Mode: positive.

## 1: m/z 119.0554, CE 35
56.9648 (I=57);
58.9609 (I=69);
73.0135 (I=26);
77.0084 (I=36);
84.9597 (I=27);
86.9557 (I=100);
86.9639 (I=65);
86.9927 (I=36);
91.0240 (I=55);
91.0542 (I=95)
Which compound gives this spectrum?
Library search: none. Formula: undetermined. Losses from the precursor: C2H4 to 91.0240, C3H6 to 77.0084. The spectrum may be mixed. Retention 845 s.

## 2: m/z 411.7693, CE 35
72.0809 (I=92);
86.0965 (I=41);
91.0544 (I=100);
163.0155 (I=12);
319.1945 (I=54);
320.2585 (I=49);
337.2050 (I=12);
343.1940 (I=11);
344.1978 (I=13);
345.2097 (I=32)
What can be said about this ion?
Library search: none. Formula: undetermined. Small ions: 91.0544 C7H7+, 86.0965 C5H12N+, 72.0809 C4H10N+. Possible markers: 91.0544 (benzyl or tropylium). The spectrum may be mixed. Retention 846 s.

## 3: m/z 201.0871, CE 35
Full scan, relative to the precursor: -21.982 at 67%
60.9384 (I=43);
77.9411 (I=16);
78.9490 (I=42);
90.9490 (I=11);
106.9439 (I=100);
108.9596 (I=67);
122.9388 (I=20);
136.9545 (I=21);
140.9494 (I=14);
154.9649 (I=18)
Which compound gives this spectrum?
Reads as inorganic or metal-containing ion. Retention 846 s.

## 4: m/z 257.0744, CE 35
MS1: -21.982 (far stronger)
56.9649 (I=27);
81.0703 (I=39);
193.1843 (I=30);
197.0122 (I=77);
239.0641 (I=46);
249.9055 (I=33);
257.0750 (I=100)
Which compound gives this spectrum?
Composition C8H14N2NaO6+; not identified further. This ion alone may not settle the call. Retention 847 s.

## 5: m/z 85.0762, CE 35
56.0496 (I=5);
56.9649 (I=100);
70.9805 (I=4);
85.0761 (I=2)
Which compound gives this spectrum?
Composition C4H9N2+; not identified further. Possibly formed in the source. Some main peaks are unassigned, so the spectrum may be mixed. The spectrum may be mixed. Retention 847 s.

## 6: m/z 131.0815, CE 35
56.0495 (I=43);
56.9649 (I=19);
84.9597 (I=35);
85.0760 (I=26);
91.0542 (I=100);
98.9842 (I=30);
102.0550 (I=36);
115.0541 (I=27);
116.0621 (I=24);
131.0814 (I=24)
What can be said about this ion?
C5H11N2O2+; most likely C5H10N2O2 as [M+H]+. No structure assigned. Some main peaks are unassigned, so the spectrum may be mixed. The spectrum may be mixed. Retention 848 s.

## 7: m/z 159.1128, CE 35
56.0496 (I=100) "C3H6N+ loss of C4H9NO2";
71.0604 (I=15) "C3H7N2+ loss of C4H8O2";
72.0445 (I=40) "C3H6NO+ loss of C4H9NO";
75.0441 (I=47) "C3H7O2+ loss of C4H8N2";
83.0604 (I=35) "C4H7N2+ loss of C3H8O2";
85.0760 (I=52) "C4H9N2+ loss of C3H6O2";
102.0550 (I=42) "C4H8NO2+ loss of C3H7N";
115.0866 (I=48) "C5H11N2O+ loss of C2H4O";
130.0499 (I=44);
159.1125 (I=39) "C7H15N2O2+ (precursor)"
What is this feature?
Best ion formula, uncertain: C7H15N2O2+. The spectrum may be mixed. Retention 848 s.

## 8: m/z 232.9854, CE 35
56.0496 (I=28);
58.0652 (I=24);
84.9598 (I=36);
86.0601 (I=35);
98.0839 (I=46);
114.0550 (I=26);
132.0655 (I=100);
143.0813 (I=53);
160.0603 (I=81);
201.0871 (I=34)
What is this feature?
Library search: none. Formula: undetermined. The spectrum may be mixed. Retention 848 s.

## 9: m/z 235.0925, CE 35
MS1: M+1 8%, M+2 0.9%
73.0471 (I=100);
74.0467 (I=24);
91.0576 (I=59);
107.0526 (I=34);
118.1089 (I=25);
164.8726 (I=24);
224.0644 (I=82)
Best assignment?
Best ion formula, uncertain: C8H15N2O6+. A better scan would help confirm this. Some main peaks are unassigned, so the spectrum may be mixed. Retention 849 s.

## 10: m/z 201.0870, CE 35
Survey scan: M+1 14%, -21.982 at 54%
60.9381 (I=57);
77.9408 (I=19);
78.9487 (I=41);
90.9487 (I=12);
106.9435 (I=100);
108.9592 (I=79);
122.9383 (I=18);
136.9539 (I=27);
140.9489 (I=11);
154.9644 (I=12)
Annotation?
Reads as inorganic or metal-containing ion. Retention 849 s.

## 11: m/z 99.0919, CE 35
54.0596 (I=27);
56.0496 (I=100) "C3H6N+ loss of C2H5N";
69.0702 (I=33);
99.0917 (I=82) "C5H11N2+ (precursor)"
What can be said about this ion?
Best ion formula, uncertain: C5H11N2+. The spectrum may be mixed. Retention 849 s.

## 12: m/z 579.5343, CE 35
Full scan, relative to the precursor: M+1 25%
81.0698 (I=11) "C6H9+";
83.0855 (I=7) "C6H11+";
85.1011 (I=9) "C6H13+";
95.0853 (I=15) "C7H11+";
97.1011 (I=8) "C7H13+";
109.1009 (I=10) "C8H13+";
123.1165 (I=5) "C9H15+";
124.0532 (I=2);
137.1324 (I=2) "C10H17+";
579.5342 (I=100) "C37H71O4+ (precursor)"
Identity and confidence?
C37H71O4+; most likely C37H72O5 as [M+H-H2O]+. No structure assigned. Retention 850 s.

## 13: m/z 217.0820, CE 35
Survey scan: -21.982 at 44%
56.0495 (I=63) "C3H6N+ loss of C5H7NO5";
102.0550 (I=59) "C4H8NO2+ loss of C4H5NO3";
129.0657 (I=100) "C5H9N2O2+ loss of C3H4O3";
156.8660 (I=30);
166.1832 (I=29);
217.0818 (I=50) "C8H13N2O5+ (precursor)"
What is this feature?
Best ion formula, uncertain: C8H13N2O5+. Retention 850 s.
Possible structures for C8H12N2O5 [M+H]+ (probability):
8-Hydroxyalanylclavam, NC(C(=O)O)C(O)C1CN2C(=O)CC2O1 0.27
2-[5-(1-hydroxyethyl)-3,6-dioxopiperazin-2-yl]acetic acid, CC(O)C1NC(=O)C(CC(=O)O)NC1=O 0.08
NCCC1NC(=O)COC(=O)COC1=O (in silico) 0.03
other 0.62

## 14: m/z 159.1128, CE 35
56.0497 (I=100) "C3H6N+ loss of C4H9NO2";
72.0447 (I=24) "C3H6NO+ loss of C4H9NO";
75.0443 (I=35) "C3H7O2+ loss of C4H8N2";
83.0606 (I=38) "C4H7N2+ loss of C3H8O2";
85.0763 (I=47) "C4H9N2+ loss of C3H6O2";
102.0552 (I=55) "C4H8NO2+ loss of C3H7N";
115.0870 (I=60) "C5H11N2O+ loss of C2H4O";
130.0503 (I=47);
148.8838 (I=22);
159.1136 (I=70) "C7H15N2O2+ (precursor)"
Which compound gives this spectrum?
Best ion formula, uncertain: C7H15N2O2+. The spectrum may be mixed. Retention 851 s.

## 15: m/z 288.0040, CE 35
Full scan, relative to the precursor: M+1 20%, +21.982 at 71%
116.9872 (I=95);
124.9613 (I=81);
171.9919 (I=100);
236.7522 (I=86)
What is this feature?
Reads as inorganic or metal-containing ion. Retention 851 s.

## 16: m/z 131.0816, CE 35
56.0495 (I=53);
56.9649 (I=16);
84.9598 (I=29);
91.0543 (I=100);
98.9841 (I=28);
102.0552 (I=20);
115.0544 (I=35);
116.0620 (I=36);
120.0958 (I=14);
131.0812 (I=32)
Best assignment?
C5H11N2O2+; most likely C5H10N2O2 as [M+H]+. No structure assigned. Some main peaks are unassigned, so the spectrum may be mixed. The spectrum may be mixed. Retention 852 s.

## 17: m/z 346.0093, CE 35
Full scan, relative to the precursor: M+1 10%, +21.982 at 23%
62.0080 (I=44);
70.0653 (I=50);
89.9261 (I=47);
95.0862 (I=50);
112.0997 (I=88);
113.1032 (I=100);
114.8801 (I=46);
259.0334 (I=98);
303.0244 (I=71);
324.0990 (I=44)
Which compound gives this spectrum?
Likely iron adduct ion: FeC10H14N2O8+. A better scan would help confirm this. Retention 852 s.

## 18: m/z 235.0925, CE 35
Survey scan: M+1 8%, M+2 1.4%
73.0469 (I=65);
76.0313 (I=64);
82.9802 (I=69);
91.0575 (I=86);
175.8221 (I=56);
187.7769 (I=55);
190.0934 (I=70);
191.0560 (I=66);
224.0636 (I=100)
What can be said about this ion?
Best ion formula, uncertain: C8H15N2O6+. A better scan would help confirm this. Some main peaks are unassigned, so the spectrum may be mixed. Retention 853 s.

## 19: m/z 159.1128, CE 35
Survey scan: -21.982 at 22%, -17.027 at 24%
56.0496 (I=100) "C3H6N+ loss of C4H9NO2";
72.0444 (I=35) "C3H6NO+ loss of C4H9NO";
75.0442 (I=30) "C3H7O2+ loss of C4H8N2";
83.0604 (I=26) "C4H7N2+ loss of C3H8O2";
85.0761 (I=36) "C4H9N2+ loss of C3H6O2";
102.0550 (I=37) "C4H8NO2+ loss of C3H7N";
115.0866 (I=49) "C5H11N2O+ loss of C2H4O";
130.0499 (I=52);
131.0818 (I=27) "C5H11N2O2+ loss of C2H4";
159.1126 (I=44) "C7H15N2O2+ (precursor)"
What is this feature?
Best ion formula, uncertain: C7H15N2O2+. Retention 854 s.

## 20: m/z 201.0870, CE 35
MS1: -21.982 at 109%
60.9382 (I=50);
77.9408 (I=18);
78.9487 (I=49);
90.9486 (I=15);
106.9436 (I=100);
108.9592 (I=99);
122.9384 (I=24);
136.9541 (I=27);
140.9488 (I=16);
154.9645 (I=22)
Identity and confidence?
Reads as inorganic or metal-containing ion. Retention 854 s.

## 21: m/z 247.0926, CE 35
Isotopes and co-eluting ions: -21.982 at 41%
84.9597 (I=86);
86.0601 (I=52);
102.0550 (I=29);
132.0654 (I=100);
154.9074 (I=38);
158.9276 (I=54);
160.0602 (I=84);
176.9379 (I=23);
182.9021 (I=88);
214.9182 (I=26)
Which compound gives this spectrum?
Composition C9H15N2O6+; not identified further. Some main peaks are unassigned, so the spectrum may be mixed. Retention 854 s.

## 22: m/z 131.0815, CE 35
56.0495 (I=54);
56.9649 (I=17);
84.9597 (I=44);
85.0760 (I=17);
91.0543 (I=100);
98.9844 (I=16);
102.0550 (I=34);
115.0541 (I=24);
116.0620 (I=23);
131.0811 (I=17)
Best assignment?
C5H11N2O2+; most likely C5H10N2O2 as [M+H]+. No structure assigned. Some main peaks are unassigned, so the spectrum may be mixed. The spectrum may be mixed. Retention 855 s.

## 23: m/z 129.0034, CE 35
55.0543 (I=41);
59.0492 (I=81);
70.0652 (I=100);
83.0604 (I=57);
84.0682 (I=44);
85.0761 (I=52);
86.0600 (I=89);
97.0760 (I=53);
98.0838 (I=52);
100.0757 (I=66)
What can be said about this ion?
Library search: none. Formula: undetermined. The spectrum may be mixed. Retention 855 s.

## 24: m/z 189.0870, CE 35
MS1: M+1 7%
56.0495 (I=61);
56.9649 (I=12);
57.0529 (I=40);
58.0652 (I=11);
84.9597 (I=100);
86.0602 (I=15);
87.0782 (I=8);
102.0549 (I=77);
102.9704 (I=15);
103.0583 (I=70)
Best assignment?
Best ion formula, uncertain: C7H13N2O4+. Some main peaks are unassigned, so the spectrum may be mixed. Retention 857 s.

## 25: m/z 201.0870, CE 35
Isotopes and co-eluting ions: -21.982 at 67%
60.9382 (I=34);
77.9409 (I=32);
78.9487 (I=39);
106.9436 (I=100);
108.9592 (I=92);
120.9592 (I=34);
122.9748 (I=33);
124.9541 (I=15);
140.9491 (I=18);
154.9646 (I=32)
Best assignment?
Reads as inorganic or metal-containing ion. Retention 857 s.

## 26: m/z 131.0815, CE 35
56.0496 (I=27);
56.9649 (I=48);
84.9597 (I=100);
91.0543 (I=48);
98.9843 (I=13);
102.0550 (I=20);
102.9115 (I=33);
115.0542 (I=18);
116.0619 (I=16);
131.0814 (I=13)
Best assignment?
C5H11N2O2+; most likely C5H10N2O2 as [M+H]+. No structure assigned. Some main peaks are unassigned, so the spectrum may be mixed. The spectrum may be mixed. Retention 857 s.

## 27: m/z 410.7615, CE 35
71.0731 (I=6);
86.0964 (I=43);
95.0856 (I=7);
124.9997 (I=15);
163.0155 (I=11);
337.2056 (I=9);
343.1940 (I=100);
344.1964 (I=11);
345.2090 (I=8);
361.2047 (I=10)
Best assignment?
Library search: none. Formula: undetermined. Small ions: 95.0856 C7H11+, 86.0964 C5H12N+. Possible markers: 86.0964 (leucine or isoleucine immonium). Retention 858 s.

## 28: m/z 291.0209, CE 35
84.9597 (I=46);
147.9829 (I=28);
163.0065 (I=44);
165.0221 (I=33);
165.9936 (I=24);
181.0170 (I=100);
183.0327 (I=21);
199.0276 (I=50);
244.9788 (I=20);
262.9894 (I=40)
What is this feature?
Reads as metal adduct ion. Retention 858 s.

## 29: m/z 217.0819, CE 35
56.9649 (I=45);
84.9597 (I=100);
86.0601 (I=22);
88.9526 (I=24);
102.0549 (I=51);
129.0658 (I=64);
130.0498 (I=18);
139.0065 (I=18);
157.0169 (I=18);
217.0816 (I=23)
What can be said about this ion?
Composition C8H13N2O5+; not identified further. A better scan would help confirm this. Some main peaks are unassigned, so the spectrum may be mixed. The spectrum may be mixed. Retention 858 s.

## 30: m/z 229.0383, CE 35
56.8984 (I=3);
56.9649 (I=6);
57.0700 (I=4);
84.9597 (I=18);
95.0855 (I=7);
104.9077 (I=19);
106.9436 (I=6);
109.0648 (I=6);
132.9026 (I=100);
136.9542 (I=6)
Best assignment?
Reads as inorganic or metal-containing ion. Retention 859 s.

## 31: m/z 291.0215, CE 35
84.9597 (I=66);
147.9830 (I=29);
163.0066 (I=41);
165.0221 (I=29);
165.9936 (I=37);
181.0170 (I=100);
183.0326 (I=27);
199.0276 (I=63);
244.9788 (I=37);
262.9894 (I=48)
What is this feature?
Reads as metal adduct ion. Retention 861 s.

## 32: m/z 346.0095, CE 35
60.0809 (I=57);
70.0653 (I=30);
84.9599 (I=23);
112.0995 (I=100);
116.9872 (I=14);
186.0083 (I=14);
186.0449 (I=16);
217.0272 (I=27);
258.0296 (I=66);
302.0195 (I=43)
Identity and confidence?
Likely iron adduct ion: FeC10H14N2O8+. Retention 862 s.

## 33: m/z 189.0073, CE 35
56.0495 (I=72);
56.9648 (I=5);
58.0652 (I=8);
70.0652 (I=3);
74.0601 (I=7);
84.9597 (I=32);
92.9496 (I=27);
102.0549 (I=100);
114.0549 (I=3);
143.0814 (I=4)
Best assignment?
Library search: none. Formula: undetermined. Small ions: 56.0495 C3H6N+. The spectrum may be mixed. Retention 863 s.

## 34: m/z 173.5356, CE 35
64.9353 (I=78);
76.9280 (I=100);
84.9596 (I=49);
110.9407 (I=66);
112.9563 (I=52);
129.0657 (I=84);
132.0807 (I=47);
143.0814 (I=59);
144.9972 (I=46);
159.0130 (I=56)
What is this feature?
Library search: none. Formula: undetermined. The spectrum may be mixed. Retention 863 s.

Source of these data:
Acquired on: Thermo Orbitrap ID-X tribrid
Study design: Plasma metabolomics of adult COVID-19 patients to find metabolite changes linked to disease severity (non-severe outpatients versus severe hospitalized patients).
Run type: pooled QC
Sample metadata: chromatography: Reversed phase; Thermo Accucore C18 (100 2.1mm, 2.6um); material: Blood (plasma)
Title: Metabolomics of COVID patients
Repository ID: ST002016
